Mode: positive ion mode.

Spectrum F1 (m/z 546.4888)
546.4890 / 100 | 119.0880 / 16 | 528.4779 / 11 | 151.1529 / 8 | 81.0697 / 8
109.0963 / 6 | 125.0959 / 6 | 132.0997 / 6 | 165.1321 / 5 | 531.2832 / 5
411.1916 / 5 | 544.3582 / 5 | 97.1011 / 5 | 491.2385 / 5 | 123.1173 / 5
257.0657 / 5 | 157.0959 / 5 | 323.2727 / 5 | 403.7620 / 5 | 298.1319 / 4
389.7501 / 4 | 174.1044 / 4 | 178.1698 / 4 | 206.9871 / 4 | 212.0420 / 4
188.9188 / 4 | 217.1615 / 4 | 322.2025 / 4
Mass differences fit H2O to 528.4779. Low-mass fragments fit 123.1173 C9H15+, 97.1011 C7H13+, 81.0697 C6H9+. tR 580 s.

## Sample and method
Mass spectrometer: maXis 4G
Method: maXis 4G LC-MS
Run type: blank
Project: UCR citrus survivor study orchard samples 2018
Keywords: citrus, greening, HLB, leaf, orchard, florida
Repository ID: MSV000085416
